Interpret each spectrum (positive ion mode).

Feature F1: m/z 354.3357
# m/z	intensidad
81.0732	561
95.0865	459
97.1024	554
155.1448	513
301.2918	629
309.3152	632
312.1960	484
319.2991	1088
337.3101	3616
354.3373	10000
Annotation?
Composition C22H44NO2+; not identified further. A better scan would help confirm this. Eluted at 146 s.
Annotated peaks: 354.3373 precursor; 337.3101 C22H41O2+; 319.2991 C22H39O+; 309.3152 C21H41O+; 97.1024 C7H13+; 95.0865 C7H11+

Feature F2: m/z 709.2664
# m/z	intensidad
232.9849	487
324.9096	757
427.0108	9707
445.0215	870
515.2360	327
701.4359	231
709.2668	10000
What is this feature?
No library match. Tentative formulas, best first: C27H50O19P+, score 0.32. Eluted at 147 s.

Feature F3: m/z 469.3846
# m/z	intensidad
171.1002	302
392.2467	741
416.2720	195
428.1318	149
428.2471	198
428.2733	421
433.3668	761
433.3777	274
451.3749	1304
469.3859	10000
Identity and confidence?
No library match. No confident formula. Losses from the precursor: H2O to 451.3749, 2 H2O to 433.3668. Eluted at 151 s.

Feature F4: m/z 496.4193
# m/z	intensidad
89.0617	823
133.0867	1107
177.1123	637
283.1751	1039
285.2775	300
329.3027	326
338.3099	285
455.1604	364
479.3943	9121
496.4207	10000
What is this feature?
Best ion formula, uncertain: C26H58NO7+. This spectrum alone may not be enough to confirm it. Eluted at 152 s.
Chance of each structure for C26H54O7 [M+NH4]+: 3,6,9,12,15,18-Hexaoxadotriacontan-1-ol, CCCCCCCCCCCCCCOCCOCCOCCOCCOCCOCCO: 27%; not listed: 73%
Annotated peaks: 496.4207 precursor; 479.3943 C26H55O7+; 283.1751 C12H27O7+

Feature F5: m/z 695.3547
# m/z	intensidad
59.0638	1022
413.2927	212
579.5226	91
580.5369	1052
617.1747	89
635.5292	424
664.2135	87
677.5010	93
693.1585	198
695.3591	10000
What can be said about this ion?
Best ion formula, uncertain: C35H57N2O8P2+. This ion alone may not settle the call. Eluted at 153 s.

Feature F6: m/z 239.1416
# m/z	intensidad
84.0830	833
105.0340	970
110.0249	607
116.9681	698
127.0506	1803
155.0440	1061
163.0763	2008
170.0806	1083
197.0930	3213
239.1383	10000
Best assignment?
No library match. No confident formula. Low-mass fragments fit 110.0249 C5H4NO2+. Eluted at 153 s.

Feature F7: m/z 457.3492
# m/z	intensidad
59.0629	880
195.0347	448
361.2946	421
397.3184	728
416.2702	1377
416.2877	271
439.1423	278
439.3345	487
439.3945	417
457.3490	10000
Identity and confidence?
Composition C24H50NaO6+; not identified further. This ion alone may not settle the call. Eluted at 158 s.

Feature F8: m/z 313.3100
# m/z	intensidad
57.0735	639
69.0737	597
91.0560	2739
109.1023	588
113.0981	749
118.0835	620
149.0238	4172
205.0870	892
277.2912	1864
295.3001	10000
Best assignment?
Likely formula C20H40O2 ([M+H]+, ion C20H41O2+). Eluted at 158 s.
Annotated peaks: 295.3001 C20H39O+; 277.2912 C20H37+; 109.1023 C8H13+

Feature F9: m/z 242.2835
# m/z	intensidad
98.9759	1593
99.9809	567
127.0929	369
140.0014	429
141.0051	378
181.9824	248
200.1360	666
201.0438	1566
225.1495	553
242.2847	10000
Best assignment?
Best ion formula, uncertain: C16H36N+. Eluted at 166 s.

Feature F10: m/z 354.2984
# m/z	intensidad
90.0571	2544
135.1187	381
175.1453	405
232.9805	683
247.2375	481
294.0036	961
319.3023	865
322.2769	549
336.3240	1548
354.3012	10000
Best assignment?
Composition C21H40NO3+; not identified further. Eluted at 166 s.

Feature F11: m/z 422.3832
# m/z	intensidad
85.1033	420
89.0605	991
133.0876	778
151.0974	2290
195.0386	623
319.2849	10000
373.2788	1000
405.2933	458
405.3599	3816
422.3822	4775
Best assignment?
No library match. No confident formula. Losses from the precursor: NH3 to 405.3599. Low-mass fragments fit 89.0605 C4H9O2+. Eluted at 166 s.

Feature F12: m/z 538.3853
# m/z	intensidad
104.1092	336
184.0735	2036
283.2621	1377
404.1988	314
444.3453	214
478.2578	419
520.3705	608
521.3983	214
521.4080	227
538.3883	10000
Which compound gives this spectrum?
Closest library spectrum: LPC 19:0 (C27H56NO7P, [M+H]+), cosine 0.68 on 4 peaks; too weak to name it. Tentative formulas, best first: C27H57NO7P+, score 0.20. Eluted at 167 s.

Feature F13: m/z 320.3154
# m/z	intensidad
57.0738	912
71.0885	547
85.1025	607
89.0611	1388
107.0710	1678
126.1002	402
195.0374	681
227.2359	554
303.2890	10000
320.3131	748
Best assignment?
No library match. No confident formula. Losses from the precursor: NH3 to 303.2890. Low-mass fragments fit 107.0710 C4H11O3+. Eluted at 168 s.

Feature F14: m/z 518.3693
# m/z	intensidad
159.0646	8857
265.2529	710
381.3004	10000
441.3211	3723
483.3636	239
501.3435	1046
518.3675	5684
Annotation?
[M+NH4]+ of C27H48O8; a weak lead is 2,3-diacetyloxypropyl 12-acetyloxyoctadecanoate, CCCCCCC(CCCCCCCCCCC(=O)OCC(COC(C)=O)OC(C)=O)OC(C)=O or something close to it. Eluted at 169 s.
Chance of each structure for C27H48O8 [M+NH4]+: 2,3-diacetyloxypropyl 12-acetyloxyoctadecanoate, CCCCCCC(CCCCCCCCCCC(=O)OCC(COC(C)=O)OC(C)=O)OC(C)=O: 39%; 1,3-diacetyloxypropan-2-yl 12-acetyloxyoctadecanoate, CCCCCCC(CCCCCCCCCCC(=O)OC(COC(C)=O)COC(C)=O)OC(C)=O: 7%; 2,3-diacetyloxypropyl 10-acetyloxyoctadecanoate, CCCCCCCCC(CCCCCCCCC(=O)OCC(COC(C)=O)OC(C)=O)OC(C)=O: 4%; not listed: 50%
Annotated peaks: 518.3675 precursor; 501.3435 C27H49O8+; 441.3211 C25H45O6+; 381.3004 C23H41O4+; 265.2529 C18H33O+; 159.0646 C7H11O4+

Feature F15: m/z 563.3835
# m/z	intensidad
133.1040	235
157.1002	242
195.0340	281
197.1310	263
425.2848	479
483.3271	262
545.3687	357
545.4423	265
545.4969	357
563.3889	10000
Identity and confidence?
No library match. No confident formula. Eluted at 175 s.

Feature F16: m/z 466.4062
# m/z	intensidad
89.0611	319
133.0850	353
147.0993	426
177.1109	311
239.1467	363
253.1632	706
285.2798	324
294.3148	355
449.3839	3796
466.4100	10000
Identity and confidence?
Best ion formula, uncertain: C25H56NO6+. A better scan would help confirm this. Eluted at 179 s.
Chance of each structure for C25H52O6 [M+NH4]+: CCCCCCCCCCCCCCCOCCOCCOCCOCCOCCO: 31%; not listed: 69%
Annotated peaks: 466.4100 precursor; 449.3839 C25H53O6+

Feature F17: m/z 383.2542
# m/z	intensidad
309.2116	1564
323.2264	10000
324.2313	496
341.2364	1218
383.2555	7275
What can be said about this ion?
Best ion formula, uncertain: C20H40KO4+. This ion alone may not settle the call. Eluted at 187 s.

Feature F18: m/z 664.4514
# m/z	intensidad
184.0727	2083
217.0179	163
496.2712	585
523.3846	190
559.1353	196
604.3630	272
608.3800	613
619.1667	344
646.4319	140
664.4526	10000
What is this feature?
Tentatively the lipid PS O-28:1 (C34H66NO9P, [M+H]+). Eluted at 188 s.
Annotated peaks: 664.4526 precursor; 496.2712 C22H43NO9P+; 184.0727 C5H15NO4P+

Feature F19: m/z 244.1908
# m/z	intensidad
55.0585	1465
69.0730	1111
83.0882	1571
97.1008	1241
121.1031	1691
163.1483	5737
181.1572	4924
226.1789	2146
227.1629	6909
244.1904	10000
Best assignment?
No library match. No confident formula. Low-mass fragments fit 97.1008 C7H13+. Eluted at 191 s.

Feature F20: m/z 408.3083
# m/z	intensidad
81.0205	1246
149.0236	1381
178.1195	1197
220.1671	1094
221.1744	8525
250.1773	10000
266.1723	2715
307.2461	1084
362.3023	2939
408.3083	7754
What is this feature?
Best ion formula, uncertain: C24H42NO4+. A better scan would help confirm this. Eluted at 192 s.

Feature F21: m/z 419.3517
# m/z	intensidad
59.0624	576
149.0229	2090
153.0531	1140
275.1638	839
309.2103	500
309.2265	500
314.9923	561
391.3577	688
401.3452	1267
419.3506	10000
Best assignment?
Likely formula C27H46O3 ([M+H]+, ion C27H47O3+). Eluted at 193 s.

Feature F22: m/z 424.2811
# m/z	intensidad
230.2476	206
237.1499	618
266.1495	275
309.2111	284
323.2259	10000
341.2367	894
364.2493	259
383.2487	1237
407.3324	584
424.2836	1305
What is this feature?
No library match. Tentative formulas, best first: C27H38NO3+, score 0.15. Eluted at 193 s.

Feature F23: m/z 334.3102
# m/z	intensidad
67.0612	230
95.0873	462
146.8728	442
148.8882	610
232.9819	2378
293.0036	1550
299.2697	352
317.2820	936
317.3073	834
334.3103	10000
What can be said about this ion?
Best ion formula, uncertain: C22H40NO+. Eluted at 194 s.

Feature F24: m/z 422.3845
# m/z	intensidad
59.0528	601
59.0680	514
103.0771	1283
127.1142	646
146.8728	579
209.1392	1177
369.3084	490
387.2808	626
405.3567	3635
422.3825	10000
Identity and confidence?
Best ion formula, uncertain: C23H52NO5+. Eluted at 194 s.

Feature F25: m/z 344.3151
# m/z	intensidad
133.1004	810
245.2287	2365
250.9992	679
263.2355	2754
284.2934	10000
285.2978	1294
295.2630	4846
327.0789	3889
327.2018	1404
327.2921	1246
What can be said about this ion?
Composition C20H42NO3+; not identified further. A better scan would help confirm this. Eluted at 200 s.
Annotated peaks: 327.2921 C20H39O3+; 295.2630 C19H35O2+; 284.2934 C18H38NO+; 133.1004 C10H13+

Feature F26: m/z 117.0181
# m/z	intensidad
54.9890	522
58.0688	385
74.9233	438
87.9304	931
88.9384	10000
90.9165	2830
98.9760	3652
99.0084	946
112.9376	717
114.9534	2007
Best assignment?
Likely formula C4H4O4 ([M+H]+, ion C4H5O4+). Much of the strong signal is not assigned to this ion. Eluted at 201 s.

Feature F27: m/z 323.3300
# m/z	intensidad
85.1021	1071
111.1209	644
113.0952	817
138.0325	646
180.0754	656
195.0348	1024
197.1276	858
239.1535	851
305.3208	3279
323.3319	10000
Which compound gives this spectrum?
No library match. No confident formula. Losses from the precursor: H2O to 305.3208. Low-mass fragments fit 85.1021 C6H13+. Eluted at 202 s.

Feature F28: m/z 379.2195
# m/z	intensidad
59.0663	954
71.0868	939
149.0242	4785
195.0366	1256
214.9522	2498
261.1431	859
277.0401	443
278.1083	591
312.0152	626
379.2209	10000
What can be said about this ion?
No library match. No confident formula. Eluted at 202 s.

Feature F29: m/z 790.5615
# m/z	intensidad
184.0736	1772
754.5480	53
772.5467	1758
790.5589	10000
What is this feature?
Best ion formula, uncertain: C42H81NO10P+. Class: Glycerophospholipids. A better scan would help confirm this. Eluted at 206 s.
Annotated peaks: 790.5589 precursor; 772.5467 C42H79NO9P+; 184.0736 C5H15NO4P+

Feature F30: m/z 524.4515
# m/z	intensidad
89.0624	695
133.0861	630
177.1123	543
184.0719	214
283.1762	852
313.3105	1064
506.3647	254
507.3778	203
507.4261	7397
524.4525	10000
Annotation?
[M+NH4]+ of C28H58O7; a weak lead is CCCCCCCCCCCCCCCCOCCOCCOCCOCCOCCOCCO or something close to it. Eluted at 207 s.
Chance of each structure for C28H58O7 [M+NH4]+: CCCCCCCCCCCCCCCCOCCOCCOCCOCCOCCOCCO: 54%; not listed: 46%
Annotated peaks: 524.4525 precursor; 507.4261 C28H59O7+; 283.1762 C12H27O7+

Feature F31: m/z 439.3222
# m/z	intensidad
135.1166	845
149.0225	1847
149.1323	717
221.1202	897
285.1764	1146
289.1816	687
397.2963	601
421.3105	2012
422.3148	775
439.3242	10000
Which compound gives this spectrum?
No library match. No confident formula. Low-mass fragments fit 149.1323 C11H17+, 135.1166 C10H15+. Eluted at 209 s.

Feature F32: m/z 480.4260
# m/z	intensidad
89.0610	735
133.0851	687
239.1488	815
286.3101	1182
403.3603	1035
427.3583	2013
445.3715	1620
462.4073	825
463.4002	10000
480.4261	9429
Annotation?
Likely formula C26H54O6 ([M+NH4]+, ion C26H58NO6+). A better scan would help confirm this. Eluted at 213 s.
Chance of each structure for C26H54O6 [M+NH4]+: 2-[2-[2-[2-(2-hexadecoxyethoxy)ethoxy]ethoxy]ethoxy]ethanol, CCCCCCCCCCCCCCCCOCCOCCOCCOCCOCCO: 40%; not listed: 60%
Annotated peaks: 480.4261 precursor; 463.4002 C26H55O6+; 286.3101 C18H40NO+; 239.1488 C10H23O6+

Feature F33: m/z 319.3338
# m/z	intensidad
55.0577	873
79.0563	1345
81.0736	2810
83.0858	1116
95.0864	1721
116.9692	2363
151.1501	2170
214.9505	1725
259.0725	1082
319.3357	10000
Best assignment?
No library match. No confident formula. Low-mass fragments fit 95.0864 C7H11+, 83.0858 C6H11+. Eluted at 214 s.

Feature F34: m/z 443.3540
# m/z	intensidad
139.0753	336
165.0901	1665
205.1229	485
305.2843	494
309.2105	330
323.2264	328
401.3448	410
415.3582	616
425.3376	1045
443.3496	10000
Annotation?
Best ion formula, uncertain: C29H47O3+. A better scan would help confirm this. Eluted at 215 s.

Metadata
Organism: Homo sapiens
Method: QTOF positive mode
Material: white subcutaneous adipose tissue
Project: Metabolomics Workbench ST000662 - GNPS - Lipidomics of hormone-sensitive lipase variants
Tags: Metabolomics Workbench, ST000662, MS analysis
